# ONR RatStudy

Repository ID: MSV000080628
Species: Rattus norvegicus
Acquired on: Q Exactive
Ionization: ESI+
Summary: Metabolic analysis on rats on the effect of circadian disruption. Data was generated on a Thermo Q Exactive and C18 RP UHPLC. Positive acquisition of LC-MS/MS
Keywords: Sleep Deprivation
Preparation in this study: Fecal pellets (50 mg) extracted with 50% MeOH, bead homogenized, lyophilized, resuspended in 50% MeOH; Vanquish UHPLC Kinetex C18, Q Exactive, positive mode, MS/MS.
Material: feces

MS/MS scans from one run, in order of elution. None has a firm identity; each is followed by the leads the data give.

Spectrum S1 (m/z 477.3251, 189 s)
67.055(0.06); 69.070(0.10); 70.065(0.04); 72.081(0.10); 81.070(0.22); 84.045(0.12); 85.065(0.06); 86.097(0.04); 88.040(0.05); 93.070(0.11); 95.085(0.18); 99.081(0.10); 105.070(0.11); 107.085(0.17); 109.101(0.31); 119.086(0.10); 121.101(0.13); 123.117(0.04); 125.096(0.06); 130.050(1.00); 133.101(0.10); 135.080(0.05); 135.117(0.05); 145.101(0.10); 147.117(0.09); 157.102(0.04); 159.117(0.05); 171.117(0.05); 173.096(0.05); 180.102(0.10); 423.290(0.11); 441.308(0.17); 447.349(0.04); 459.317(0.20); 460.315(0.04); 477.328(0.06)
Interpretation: Fragments with one fitting formula: 159.117 C12H15+, 147.117 C11H15+, 145.101 C11H13+, 133.101 C10H13+, 130.050 C5H8NO3+, 121.101 C9H13+, 119.086 C9H11+, 109.101 C8H13+, 107.085 C8H11+, 105.070 C8H9+, 95.085 C7H11+, 93.070 C7H9+, 84.045 C4H6NO+, 81.070 C6H9+, 72.081 C4H10N+, 69.070 C5H9+, 67.055 C5H7+. No formula scored well. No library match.

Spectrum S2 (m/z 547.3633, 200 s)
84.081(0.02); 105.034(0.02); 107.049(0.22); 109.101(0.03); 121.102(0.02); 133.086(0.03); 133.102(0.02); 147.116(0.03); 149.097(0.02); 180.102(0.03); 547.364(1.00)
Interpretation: Fragments with one fitting formula: 149.097 C10H13O+, 147.116 C11H15+, 133.102 C10H13+, 121.102 C9H13+, 109.101 C8H13+, 84.081 C5H10N+. No formula scored well. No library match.

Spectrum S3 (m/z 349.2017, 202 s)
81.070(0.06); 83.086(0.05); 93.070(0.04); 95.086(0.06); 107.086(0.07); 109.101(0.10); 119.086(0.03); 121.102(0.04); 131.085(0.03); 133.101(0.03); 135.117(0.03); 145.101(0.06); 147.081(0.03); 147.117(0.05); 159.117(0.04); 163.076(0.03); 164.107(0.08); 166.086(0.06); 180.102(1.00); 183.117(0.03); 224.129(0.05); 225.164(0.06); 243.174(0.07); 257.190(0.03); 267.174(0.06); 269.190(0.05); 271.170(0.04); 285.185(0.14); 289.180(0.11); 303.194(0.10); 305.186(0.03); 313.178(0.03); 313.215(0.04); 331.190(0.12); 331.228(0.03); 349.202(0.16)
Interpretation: Likely formula C20H28O5 ([M+H]+, ion C20H29O5+). Much of the strong signal is not assigned to this ion.

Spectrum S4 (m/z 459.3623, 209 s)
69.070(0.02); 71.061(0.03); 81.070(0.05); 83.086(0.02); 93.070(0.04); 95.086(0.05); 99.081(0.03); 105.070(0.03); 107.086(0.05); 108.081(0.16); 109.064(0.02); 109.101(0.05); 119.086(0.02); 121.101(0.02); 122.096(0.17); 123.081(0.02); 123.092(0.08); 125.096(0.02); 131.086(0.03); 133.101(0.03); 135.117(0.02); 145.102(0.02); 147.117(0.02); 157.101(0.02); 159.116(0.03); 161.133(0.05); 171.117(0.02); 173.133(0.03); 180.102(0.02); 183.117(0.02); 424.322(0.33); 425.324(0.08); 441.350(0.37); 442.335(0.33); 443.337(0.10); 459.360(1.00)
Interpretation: Likely formula C28H46N2O3 ([M+H]+, ion C28H47N2O3+).
Fragment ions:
- 69.070 = C5H9+
- 71.061 = C3H7N2+
- 81.070 = C6H9+
- 83.086 = C6H11+
- 93.070 = C7H9+
- 95.086 = C7H11+
- 99.081 = C6H11O+
- 105.070 = C8H9+
- 107.086 = C8H11+
- 108.081 = C7H10N+
- 109.064 = C7H9O+
- 109.101 = C8H13+
- 119.086 = C9H11+
- 121.101 = C9H13+
- 122.096 = C8H12N+
- 123.081 = C8H11O+
- 123.092 = C7H11N2+
- 131.086 = C10H11+
- 133.101 = C10H13+
- 135.117 = C10H15+
- 145.102 = C11H13+
- 147.117 = C11H15+
- 157.101 = C12H13+
- 159.116 = C12H15+
- 161.133 = C12H17+
- 171.117 = C13H15+
- 173.133 = C13H17+
- 180.102 = C10H14NO2+
- 183.117 = C14H15+
- 424.322 = C28H42NO2+
- 441.350 = C28H45N2O2+
- 459.360 = C28H47N2O3+ (precursor)

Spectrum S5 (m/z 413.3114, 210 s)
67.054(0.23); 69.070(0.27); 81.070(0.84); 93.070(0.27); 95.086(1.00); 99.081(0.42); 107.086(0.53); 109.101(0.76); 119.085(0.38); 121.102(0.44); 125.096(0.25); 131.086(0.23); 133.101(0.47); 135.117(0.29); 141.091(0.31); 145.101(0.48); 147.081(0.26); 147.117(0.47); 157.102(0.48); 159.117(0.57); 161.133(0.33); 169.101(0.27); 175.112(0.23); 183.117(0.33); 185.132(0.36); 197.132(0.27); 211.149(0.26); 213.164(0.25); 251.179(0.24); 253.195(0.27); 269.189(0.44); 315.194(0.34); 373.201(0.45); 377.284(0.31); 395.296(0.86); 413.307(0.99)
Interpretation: Fragments with one fitting formula: 169.101 C13H13+, 161.133 C12H17+, 159.117 C12H15+, 157.102 C12H13+, 147.117 C11H15+, 145.101 C11H13+, 135.117 C10H15+, 133.101 C10H13+, 131.086 C10H11+, 121.102 C9H13+, 119.085 C9H11+, 109.101 C8H13+, 107.086 C8H11+, 95.086 C7H11+, 93.070 C7H9+, 81.070 C6H9+, 69.070 C5H9+, 67.054 C5H7+. No formula scored well. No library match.

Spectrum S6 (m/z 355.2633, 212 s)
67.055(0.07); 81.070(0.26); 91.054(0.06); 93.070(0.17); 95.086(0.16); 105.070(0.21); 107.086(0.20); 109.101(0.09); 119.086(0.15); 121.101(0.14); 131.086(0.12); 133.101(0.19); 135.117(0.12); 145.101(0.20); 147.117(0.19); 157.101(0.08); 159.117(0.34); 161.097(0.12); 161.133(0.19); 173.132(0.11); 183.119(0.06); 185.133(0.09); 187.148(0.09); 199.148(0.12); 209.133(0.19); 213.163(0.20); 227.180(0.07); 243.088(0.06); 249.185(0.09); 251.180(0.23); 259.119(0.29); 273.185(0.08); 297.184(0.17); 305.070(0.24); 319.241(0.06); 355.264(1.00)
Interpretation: Best ion formula, uncertain: C24H35O2+.
Fragment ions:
- 67.055 = C5H7+
- 81.070 = C6H9+
- 91.054 = C7H7+
- 93.070 = C7H9+
- 95.086 = C7H11+
- 105.070 = C8H9+
- 107.086 = C8H11+
- 109.101 = C8H13+
- 119.086 = C9H11+
- 121.101 = C9H13+
- 131.086 = C10H11+
- 133.101 = C10H13+
- 135.117 = C10H15+
- 145.101 = C11H13+
- 147.117 = C11H15+
- 157.101 = C12H13+
- 159.117 = C12H15+
- 161.097 = C11H13O+
- 161.133 = C12H17+
- 173.132 = C13H17+
- 185.133 = C14H17+
- 187.148 = C14H19+
- 199.148 = C15H19+
- 209.133 = C16H17+
- 213.163 = C16H21+
- 227.180 = C17H23+
- 249.185 = C16H25O2+
- 251.180 = C19H23+
- 273.185 = C18H25O2+
- 297.184 = C20H25O2+
- 319.241 = C24H31+
- 355.264 = C24H35O2+ (precursor)

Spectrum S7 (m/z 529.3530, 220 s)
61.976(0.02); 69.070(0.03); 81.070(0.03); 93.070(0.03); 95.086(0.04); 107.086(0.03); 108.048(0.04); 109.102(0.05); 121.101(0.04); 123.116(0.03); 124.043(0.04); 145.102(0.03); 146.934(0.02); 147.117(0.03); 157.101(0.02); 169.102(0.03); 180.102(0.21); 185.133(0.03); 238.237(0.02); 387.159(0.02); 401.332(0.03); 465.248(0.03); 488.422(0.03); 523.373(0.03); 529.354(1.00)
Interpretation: Fragments with one fitting formula: 169.102 C13H13+, 157.101 C12H13+, 147.117 C11H15+, 145.102 C11H13+, 123.116 C9H15+, 121.101 C9H13+, 109.102 C8H13+, 107.086 C8H11+, 95.086 C7H11+, 93.070 C7H9+, 81.070 C6H9+, 69.070 C5H9+. No formula scored well. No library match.

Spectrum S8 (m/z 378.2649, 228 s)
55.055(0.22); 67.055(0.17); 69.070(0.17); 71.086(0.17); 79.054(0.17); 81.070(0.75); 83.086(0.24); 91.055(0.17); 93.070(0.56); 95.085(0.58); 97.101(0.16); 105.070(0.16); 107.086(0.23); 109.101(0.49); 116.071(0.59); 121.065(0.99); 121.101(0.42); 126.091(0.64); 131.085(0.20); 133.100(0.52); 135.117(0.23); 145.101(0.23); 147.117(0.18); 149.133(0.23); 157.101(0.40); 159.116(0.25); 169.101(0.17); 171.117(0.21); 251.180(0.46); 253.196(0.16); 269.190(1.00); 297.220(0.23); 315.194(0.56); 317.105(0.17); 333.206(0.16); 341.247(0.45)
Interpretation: Ion formula C22H36NO4+; adduct and structure open. A better scan would help confirm this.
Fragment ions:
- 55.055 = C4H7+
- 67.055 = C5H7+
- 69.070 = C5H9+
- 71.086 = C5H11+
- 79.054 = C6H7+
- 81.070 = C6H9+
- 83.086 = C6H11+
- 91.055 = C7H7+
- 93.070 = C7H9+
- 95.085 = C7H11+
- 97.101 = C7H13+
- 105.070 = C8H9+
- 107.086 = C8H11+
- 109.101 = C8H13+
- 121.065 = C8H9O+
- 121.101 = C9H13+
- 131.085 = C10H11+
- 133.100 = C10H13+
- 135.117 = C10H15+
- 145.101 = C11H13+
- 147.117 = C11H15+
- 149.133 = C11H17+
- 157.101 = C12H13+
- 159.116 = C12H15+
- 169.101 = C13H13+
- 171.117 = C13H15+
- 251.180 = C19H23+
- 253.196 = C19H25+
- 269.190 = C19H25O+
- 297.220 = C21H29O+
- 315.194 = C20H27O3+
- 333.206 = C20H29O4+

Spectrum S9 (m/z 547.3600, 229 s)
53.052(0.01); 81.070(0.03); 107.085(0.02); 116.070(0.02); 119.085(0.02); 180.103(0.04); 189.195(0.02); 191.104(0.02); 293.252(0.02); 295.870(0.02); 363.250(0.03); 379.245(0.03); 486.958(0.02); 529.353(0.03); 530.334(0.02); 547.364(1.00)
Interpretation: Likely formula C30H52O7 ([M+Na]+, ion C30H52NaO7+). A better scan would help confirm this.
Fragment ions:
- 81.070 = C6H9+
- 107.085 = C8H11+
- 119.085 = C9H11+
- 191.104 = C10H16NaO2+
- 363.250 = C20H36NaO4+
- 379.245 = C20H36NaO5+
- 529.353 = C30H50NaO6+
- 547.364 = C30H52NaO7+ (precursor)

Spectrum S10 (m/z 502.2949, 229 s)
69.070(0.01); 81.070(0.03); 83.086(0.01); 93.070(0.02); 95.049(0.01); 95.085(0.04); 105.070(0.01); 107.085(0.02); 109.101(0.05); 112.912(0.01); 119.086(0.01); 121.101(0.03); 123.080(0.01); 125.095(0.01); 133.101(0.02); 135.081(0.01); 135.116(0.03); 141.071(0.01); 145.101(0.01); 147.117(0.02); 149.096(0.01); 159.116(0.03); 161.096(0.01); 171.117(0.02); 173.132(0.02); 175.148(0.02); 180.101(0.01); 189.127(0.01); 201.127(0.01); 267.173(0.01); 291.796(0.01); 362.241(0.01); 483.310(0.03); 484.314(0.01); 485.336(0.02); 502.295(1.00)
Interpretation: Likely formula C27H45NO4S ([M+Na]+, ion C27H45NNaO4S+). Likely class: Steroids and steroid derivatives. This ion alone may not settle the call.
Fragment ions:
- 69.070 = C5H9+
- 81.070 = C6H9+
- 83.086 = C6H11+
- 93.070 = C7H9+
- 95.049 = C6H7O+
- 95.085 = C7H11+
- 105.070 = C8H9+
- 107.085 = C8H11+
- 109.101 = C8H13+
- 119.086 = C9H11+
- 121.101 = C9H13+
- 123.080 = C8H11O+
- 125.095 = C8H13O+
- 133.101 = C10H13+
- 135.081 = C9H11O+
- 135.116 = C10H15+
- 141.071 = C6H14NaS+
- 145.101 = C11H13+
- 147.117 = C11H15+
- 149.096 = C10H13O+
- 159.116 = C12H15+
- 161.096 = C11H13O+
- 171.117 = C13H15+
- 173.132 = C13H17+
- 175.148 = C13H19+
- 180.101 = C10H14NO2+
- 189.127 = C13H17O+
- 201.127 = C14H17O+
- 502.295 = C27H45NNaO4S+ (precursor)

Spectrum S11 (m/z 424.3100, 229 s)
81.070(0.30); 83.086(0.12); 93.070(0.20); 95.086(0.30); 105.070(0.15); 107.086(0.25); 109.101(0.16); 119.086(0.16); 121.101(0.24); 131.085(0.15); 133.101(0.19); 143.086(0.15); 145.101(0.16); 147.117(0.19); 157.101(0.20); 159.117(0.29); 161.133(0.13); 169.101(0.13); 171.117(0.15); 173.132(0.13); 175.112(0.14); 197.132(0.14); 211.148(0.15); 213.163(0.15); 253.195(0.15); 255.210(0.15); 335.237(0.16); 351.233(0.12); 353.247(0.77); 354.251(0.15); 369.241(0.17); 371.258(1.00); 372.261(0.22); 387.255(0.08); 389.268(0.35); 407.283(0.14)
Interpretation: Losses from the precursor: NH3 to 407.283. Fragments with one fitting formula: 173.132 C13H17+, 171.117 C13H15+, 169.101 C13H13+, 161.133 C12H17+, 159.117 C12H15+, 157.101 C12H13+, 147.117 C11H15+, 145.101 C11H13+, 143.086 C11H11+, 133.101 C10H13+, 131.085 C10H11+, 121.101 C9H13+, 119.086 C9H11+, 109.101 C8H13+, 107.086 C8H11+, 105.070 C8H9+, 95.086 C7H11+, 93.070 C7H9+, 83.086 C6H11+, 81.070 C6H9+. No formula scored well. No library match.

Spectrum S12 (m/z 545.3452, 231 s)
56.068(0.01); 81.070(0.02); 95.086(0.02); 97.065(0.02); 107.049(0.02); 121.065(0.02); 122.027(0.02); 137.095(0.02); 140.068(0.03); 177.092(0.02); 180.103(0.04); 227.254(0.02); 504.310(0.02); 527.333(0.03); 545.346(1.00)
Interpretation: Best ion formula, uncertain: C32H49O7+. A better scan would help confirm this.

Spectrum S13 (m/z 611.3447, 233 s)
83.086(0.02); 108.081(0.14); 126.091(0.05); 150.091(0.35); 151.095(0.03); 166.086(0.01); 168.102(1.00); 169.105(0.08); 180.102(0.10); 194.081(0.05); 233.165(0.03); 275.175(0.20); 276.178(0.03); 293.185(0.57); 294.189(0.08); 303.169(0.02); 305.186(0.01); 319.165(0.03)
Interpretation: Best ion formula, uncertain: C33H47N4O7+. Likely class: Tetrapyrroles and derivatives.
Fragment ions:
- 108.081 = C7H10N+
- 126.091 = C7H12NO+
- 150.091 = C9H12NO+
- 168.102 = C9H14NO2+
- 180.102 = C10H14NO2+
- 194.081 = C10H12NO3+
- 275.175 = C16H23N2O2+
- 293.185 = C16H25N2O3+

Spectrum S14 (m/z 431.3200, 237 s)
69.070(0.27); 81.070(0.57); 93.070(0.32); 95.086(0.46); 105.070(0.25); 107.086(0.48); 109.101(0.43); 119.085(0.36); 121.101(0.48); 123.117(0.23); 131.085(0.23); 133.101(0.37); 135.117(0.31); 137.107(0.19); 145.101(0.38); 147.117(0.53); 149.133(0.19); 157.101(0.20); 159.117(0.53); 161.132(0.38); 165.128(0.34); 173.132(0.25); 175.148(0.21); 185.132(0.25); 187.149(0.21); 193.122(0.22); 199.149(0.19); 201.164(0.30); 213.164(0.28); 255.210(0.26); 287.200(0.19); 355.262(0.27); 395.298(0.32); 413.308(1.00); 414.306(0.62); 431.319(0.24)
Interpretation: Losses from the precursor: H2O to 413.308, 2 H2O to 395.298. Fragments with one fitting formula: 173.132 C13H17+, 161.132 C12H17+, 159.117 C12H15+, 157.101 C12H13+, 149.133 C11H17+, 147.117 C11H15+, 145.101 C11H13+, 137.107 C8H13N2+, 135.117 C10H15+, 133.101 C10H13+, 131.085 C10H11+, 123.117 C9H15+, 121.101 C9H13+, 119.085 C9H11+, 109.101 C8H13+, 107.086 C8H11+, 105.070 C8H9+, 95.086 C7H11+, 93.070 C7H9+, 81.070 C6H9+, 69.070 C5H9+. No formula scored well. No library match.

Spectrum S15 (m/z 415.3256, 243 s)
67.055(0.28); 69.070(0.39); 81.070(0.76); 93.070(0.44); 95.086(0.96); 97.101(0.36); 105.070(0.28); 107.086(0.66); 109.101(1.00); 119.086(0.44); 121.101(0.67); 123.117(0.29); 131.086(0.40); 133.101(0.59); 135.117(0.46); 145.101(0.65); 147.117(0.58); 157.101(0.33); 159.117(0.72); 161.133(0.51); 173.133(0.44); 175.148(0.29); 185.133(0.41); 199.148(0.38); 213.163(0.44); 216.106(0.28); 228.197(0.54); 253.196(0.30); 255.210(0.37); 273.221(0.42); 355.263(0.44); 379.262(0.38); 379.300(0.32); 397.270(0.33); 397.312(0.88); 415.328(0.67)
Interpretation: Fragments with one fitting formula: 173.133 C13H17+, 161.133 C12H17+, 159.117 C12H15+, 157.101 C12H13+, 147.117 C11H15+, 145.101 C11H13+, 135.117 C10H15+, 133.101 C10H13+, 131.086 C10H11+, 123.117 C9H15+, 121.101 C9H13+, 119.086 C9H11+, 109.101 C8H13+, 107.086 C8H11+, 105.070 C8H9+, 97.101 C7H13+, 95.086 C7H11+, 93.070 C7H9+, 81.070 C6H9+, 69.070 C5H9+, 67.055 C5H7+. No formula scored well. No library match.

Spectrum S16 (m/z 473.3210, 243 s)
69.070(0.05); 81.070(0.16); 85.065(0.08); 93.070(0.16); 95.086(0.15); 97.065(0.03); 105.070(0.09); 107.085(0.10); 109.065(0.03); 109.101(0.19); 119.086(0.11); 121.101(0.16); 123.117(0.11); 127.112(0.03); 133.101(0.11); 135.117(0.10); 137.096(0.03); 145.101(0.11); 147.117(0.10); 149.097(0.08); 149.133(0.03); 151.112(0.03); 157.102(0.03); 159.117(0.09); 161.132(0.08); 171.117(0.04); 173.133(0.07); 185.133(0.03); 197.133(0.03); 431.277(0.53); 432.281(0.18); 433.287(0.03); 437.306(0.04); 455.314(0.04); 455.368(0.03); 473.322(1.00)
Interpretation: Likely formula C27H46O5 ([M+Na]+, ion C27H46NaO5+).
Ranked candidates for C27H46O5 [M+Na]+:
- CC(C)OC(=O)CCC(C)C1CCC2C3C(O)C(O)C4CC(O)CCC4(C)C3CCC12C (0.14)
- CCCOC(=O)CCC(C)C1CCC2C3C(O)CC4CC(O)CCC4(C)C3CC(O)C12C (0.03)
- none of these (0.83)
Fragment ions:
- 69.070 = C5H9+
- 81.070 = C6H9+
- 85.065 = C5H9O+
- 93.070 = C7H9+
- 95.086 = C7H11+
- 97.065 = C6H9O+
- 105.070 = C8H9+
- 107.085 = C8H11+
- 109.065 = C7H9O+
- 109.101 = C8H13+
- 119.086 = C9H11+
- 121.101 = C9H13+
- 123.117 = C9H15+
- 127.112 = C8H15O+
- 133.101 = C10H13+
- 135.117 = C10H15+
- 137.096 = C9H13O+
- 145.101 = C11H13+
- 147.117 = C11H15+
- 149.097 = C10H13O+
- 149.133 = C11H17+
- 151.112 = C10H15O+
- 157.102 = C12H13+
- 159.117 = C12H15+
- 161.132 = C12H17+
- 171.117 = C13H15+
- 173.133 = C13H17+
- 185.133 = C14H17+
- 197.133 = C15H17+
- 431.277 = C24H40NaO5+
- 455.314 = C27H44NaO4+
- 473.322 = C27H46NaO5+ (precursor)
